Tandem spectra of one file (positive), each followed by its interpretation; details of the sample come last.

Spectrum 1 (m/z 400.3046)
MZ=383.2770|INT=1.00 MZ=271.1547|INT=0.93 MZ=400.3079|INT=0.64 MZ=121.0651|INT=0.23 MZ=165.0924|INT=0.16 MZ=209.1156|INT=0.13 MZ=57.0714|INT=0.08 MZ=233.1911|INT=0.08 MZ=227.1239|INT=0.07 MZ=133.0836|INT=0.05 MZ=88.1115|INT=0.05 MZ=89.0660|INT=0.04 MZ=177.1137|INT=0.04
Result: Ion formula probably C22H42NO5+. This spectrum alone may not be enough to confirm it. tR 174 s.

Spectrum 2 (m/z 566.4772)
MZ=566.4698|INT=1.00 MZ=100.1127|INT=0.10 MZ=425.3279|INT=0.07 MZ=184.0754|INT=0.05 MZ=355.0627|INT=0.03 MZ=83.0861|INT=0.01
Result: Ranked ion formulas (unconfirmed): C34H64NO5+ (score 0.77, explains 84%). Assuming C34H64NO5+: main product ions: 425.3279 C25H45O5+, 184.0754 C12H10NO+, 83.0861 C6H11+. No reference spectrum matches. tR 187 s.

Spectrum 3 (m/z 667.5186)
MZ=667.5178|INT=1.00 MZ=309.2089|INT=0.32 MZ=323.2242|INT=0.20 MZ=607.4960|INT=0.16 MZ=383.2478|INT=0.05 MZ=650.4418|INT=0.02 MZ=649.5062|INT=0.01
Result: Precursor loses C2H4O2 to 607.4960. Ranked ion formulas (unconfirmed): C45H67N2O2+ (score 0.61, explains 86%). If right, neutral C45H66N2O2, [M+H]+. Assuming C45H67N2O2+: fragments: 649.5062 C45H65N2O+, 607.4960 C43H63N2+, 383.2478 C27H31N2+. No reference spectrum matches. tR 190 s.

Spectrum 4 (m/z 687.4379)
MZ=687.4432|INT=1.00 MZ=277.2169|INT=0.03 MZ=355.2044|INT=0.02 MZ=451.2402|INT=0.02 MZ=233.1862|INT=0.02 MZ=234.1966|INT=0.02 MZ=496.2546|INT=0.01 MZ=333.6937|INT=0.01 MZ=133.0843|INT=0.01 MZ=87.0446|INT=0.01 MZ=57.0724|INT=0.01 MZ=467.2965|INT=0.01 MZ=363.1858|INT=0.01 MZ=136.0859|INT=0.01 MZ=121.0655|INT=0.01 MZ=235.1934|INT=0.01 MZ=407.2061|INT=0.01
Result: By mass alone: 121.0655 C8H9O+, 87.0446 C4H7O2+. Formula: undetermined. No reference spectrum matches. tR 195 s.

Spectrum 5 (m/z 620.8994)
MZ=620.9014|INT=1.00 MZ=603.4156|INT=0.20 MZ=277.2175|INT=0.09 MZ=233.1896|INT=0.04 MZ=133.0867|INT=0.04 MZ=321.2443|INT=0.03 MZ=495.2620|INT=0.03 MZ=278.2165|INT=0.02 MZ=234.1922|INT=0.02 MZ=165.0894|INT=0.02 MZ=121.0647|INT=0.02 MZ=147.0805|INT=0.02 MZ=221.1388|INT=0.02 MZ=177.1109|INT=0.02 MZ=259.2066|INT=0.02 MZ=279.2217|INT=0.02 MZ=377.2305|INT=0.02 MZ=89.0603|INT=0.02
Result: By mass alone: 133.0867 C6H13O3+, 89.0603 C4H9O2+. Formula: undetermined. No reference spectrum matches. tR 206 s.

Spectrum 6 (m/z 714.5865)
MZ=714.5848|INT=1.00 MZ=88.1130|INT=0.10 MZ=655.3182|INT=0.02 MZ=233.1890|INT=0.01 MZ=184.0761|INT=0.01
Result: Ion formula probably C41H80NO8+. tR 211 s.
Assigned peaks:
m/z 88.1130 C5H14N+
m/z 184.0761 C12H10NO+
m/z 233.1890 C16H25O+
m/z 714.5848 C41H80NO8+ (precursor)

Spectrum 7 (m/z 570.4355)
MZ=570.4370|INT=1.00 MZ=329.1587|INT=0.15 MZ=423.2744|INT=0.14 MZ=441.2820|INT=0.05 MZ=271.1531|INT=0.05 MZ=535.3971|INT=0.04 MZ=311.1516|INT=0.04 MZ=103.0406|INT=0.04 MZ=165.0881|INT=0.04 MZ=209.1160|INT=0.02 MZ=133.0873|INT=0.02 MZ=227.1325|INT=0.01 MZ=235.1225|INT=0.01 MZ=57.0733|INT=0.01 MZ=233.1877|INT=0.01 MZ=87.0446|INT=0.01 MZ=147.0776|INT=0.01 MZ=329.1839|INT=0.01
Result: Precursor loses H2O + NH3 to 535.3971. By mass alone: 87.0446 C4H7O2+. Formula: undetermined. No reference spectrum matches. tR 212 s.

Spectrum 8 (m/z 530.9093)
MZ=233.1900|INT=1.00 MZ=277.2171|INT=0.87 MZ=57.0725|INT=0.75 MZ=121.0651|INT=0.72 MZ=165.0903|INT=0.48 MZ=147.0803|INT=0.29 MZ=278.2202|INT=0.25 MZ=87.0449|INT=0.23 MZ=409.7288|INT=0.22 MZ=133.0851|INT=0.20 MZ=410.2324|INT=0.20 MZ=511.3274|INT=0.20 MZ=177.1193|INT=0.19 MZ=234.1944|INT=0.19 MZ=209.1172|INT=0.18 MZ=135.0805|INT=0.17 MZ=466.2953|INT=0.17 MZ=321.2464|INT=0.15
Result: By mass alone: 121.0651 C8H9O+, 87.0449 C4H7O2+. Formula: undetermined. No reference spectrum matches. tR 223 s.

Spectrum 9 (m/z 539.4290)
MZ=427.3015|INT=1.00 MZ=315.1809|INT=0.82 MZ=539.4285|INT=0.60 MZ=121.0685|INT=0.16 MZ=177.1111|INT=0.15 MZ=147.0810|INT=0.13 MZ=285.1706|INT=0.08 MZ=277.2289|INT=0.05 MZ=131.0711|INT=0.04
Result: Composition C32H59O6+; not identified further. Another ion of the same compound would help confirm this. tR 225 s.

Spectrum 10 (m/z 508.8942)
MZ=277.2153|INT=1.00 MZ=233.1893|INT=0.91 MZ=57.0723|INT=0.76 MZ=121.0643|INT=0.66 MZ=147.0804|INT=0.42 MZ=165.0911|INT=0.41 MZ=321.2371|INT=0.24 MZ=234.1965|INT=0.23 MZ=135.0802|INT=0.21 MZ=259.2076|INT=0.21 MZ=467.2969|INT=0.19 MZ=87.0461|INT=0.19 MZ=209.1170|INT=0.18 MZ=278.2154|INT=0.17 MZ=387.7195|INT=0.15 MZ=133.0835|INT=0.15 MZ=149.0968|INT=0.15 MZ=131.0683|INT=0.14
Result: By mass alone: 149.0968 C10H13O+. Formula: undetermined. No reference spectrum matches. tR 228 s.

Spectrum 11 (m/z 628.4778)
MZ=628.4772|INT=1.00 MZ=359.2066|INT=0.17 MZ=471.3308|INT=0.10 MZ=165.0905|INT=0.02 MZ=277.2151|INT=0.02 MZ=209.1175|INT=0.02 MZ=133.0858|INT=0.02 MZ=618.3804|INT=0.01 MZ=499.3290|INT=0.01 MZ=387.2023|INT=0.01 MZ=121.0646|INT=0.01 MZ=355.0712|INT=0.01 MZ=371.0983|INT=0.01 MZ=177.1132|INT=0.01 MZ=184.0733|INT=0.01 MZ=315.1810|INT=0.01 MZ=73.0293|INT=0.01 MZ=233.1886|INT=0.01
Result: Ranked ion formulas (unconfirmed): C35H66NO8+ (score 0.62, explains 83%). Assuming C35H66NO8+: assigned ions: 499.3290 C27H47O8+, 471.3308 C26H47O7+, 387.2023 C19H31O8+, 359.2066 C18H31O7+, 277.2151 C18H29O2+, 209.1175 C12H17O3+, 165.0905 C10H13O2+, 121.0646 C8H9O+. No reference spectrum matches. tR 231 s.

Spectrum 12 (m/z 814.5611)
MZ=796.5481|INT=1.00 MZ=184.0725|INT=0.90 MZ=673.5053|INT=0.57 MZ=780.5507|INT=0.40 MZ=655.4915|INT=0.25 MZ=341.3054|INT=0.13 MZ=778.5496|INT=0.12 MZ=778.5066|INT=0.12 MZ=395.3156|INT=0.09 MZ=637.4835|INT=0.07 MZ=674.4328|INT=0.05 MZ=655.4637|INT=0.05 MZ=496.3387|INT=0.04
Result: Ion formula probably C44H81NO10P+. Likely class: Glycerophospholipids. (p = 0.83). tR 241 s.
Assigned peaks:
m/z 184.0725 C5H15NO4P+
m/z 341.3054 C21H41O3+
m/z 395.3156 C24H43O4+
m/z 796.5481 C44H79NO9P+ loss of H2O

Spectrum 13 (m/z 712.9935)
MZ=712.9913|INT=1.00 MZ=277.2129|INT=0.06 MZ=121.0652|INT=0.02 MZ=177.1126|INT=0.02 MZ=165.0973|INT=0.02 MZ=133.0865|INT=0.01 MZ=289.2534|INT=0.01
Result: By mass alone: 133.0865 C6H13O3+, 121.0652 C8H9O+. Formula: undetermined. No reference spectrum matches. tR 254 s.

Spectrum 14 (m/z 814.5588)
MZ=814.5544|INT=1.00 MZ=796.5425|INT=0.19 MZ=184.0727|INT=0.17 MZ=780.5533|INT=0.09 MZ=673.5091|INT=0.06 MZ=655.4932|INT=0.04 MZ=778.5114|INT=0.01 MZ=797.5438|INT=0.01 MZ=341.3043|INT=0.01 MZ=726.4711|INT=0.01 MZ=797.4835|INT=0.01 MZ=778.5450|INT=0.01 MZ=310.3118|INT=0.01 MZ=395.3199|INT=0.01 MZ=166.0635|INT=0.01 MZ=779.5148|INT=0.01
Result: Ion formula probably C44H81NO10P+. tR 273 s.

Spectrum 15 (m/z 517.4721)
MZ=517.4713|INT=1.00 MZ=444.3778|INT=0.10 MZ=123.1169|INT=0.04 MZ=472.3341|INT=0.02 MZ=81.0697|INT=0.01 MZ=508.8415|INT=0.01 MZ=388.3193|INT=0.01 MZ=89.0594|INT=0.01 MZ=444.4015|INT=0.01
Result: By mass alone: 123.1169 C9H15+, 89.0594 C4H9O2+, 81.0697 C6H9+. Formula: undetermined. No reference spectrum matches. tR 274 s.

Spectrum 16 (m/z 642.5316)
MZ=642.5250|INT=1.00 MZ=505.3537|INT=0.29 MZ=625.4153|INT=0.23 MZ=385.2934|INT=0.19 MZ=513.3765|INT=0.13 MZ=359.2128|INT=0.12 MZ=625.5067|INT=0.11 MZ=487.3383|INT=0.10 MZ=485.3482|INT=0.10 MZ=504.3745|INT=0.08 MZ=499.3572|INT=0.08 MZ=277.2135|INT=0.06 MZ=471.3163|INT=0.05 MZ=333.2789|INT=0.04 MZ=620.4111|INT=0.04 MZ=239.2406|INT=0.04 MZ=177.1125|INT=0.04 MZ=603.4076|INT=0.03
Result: Precursor loses NH3 to 625.5067. Formula: undetermined. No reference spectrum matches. tR 279 s.

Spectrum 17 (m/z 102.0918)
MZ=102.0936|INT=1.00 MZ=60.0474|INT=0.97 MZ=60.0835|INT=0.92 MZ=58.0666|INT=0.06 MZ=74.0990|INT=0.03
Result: Ion formula probably C5H12NO+. tR 281 s.

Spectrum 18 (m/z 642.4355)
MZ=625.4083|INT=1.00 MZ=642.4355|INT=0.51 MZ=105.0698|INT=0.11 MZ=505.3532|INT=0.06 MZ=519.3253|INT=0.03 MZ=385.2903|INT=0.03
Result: Ion formula probably C38H60NO7+. (p = 0.51). tR 295 s.
Assigned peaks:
m/z 105.0698 C8H9+
m/z 505.3532 C30H49O6+
m/z 625.4083 C38H57O7+ loss of NH3
m/z 642.4355 C38H60NO7+ (precursor)
Structure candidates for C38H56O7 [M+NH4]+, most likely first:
CCCCCCCCCCCCCCCC(=O)OCC(O)C1OC(c2ccc(C)cc2)OC2COC(c3ccc(C)cc3)OC21 (in silico), p=0.10
none of these, p=0.90

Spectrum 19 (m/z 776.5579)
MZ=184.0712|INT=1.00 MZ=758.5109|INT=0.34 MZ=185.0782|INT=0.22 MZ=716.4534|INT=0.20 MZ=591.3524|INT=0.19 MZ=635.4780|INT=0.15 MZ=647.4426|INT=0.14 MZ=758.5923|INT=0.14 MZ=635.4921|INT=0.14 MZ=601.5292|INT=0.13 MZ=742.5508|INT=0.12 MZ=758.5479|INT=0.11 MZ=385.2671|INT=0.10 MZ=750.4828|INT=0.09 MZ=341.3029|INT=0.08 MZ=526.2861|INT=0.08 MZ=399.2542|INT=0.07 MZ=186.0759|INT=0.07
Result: Ion formula probably C45H79NO7P+. tR 300 s.

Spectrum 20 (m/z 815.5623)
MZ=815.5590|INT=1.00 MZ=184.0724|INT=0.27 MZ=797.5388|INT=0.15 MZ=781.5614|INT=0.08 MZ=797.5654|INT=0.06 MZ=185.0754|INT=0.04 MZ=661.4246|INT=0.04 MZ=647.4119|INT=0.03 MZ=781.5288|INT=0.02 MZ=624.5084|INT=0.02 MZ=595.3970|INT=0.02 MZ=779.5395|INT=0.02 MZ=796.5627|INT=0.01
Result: Ion formula probably C44H81NO10P+. What was isolated is the M+1 isotope of that ion. tR 306 s.

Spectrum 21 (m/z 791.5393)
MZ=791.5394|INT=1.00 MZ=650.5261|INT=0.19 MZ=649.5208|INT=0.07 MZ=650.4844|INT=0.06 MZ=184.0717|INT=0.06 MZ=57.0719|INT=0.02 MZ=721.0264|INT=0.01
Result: Ion formula probably C45H77NO8P+. What was isolated is the M+1 isotope of that ion. (p = 0.51). tR 309 s.

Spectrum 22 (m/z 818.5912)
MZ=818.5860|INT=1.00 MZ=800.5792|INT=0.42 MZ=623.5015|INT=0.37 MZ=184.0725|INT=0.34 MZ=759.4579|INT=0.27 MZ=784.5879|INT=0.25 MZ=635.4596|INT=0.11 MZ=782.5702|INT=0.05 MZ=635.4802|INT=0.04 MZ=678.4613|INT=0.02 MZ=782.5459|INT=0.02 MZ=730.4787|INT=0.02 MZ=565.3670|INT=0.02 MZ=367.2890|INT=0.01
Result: Precursor loses H2O to 800.5792, 2 H2O to 782.5702. Formula: undetermined. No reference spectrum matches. tR 309 s.

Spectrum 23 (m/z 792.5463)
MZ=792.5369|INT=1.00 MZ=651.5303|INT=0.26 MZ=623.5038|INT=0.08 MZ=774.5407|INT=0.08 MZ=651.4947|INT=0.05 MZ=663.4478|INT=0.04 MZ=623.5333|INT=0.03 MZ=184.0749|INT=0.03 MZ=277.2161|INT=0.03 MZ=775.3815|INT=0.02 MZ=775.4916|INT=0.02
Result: Precursor loses H2O to 774.5407, C2H8NO4P to 651.5303. Formula: undetermined. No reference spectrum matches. tR 311 s.

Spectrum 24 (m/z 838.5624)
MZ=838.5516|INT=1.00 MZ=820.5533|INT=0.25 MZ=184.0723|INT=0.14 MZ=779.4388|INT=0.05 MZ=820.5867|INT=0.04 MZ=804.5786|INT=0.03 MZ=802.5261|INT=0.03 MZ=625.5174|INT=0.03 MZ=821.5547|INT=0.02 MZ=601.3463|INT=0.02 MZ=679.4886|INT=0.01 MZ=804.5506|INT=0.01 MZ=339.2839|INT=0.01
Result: A weak lead: PC 38:6;O2, C46H80NO10P, [M+H]+. (p = 0.59). tR 314 s.
Assigned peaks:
m/z 184.0723 C5H15NO4P+
m/z 820.5533 C46H79NO9P+ loss of H2O
m/z 838.5516 C46H81NO10P+ (precursor)

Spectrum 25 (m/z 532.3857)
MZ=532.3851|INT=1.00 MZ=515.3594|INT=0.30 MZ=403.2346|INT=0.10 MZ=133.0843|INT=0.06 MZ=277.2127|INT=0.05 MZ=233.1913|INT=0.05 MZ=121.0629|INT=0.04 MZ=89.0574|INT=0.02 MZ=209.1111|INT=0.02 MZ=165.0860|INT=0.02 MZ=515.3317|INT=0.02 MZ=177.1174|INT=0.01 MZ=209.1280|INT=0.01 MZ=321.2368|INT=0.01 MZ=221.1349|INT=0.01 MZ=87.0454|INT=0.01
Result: Precursor loses NH3 to 515.3594. Formula: undetermined. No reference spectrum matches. tR 318 s.

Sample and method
This injection: run type: pooled QC; method: positive mode
Data set: Metabolomics Workbench ST000671 - GNPS - LCR/HCR rat mitochondrial study
Keywords: Metabolomics Workbench, ST000671, MS analysis
Repository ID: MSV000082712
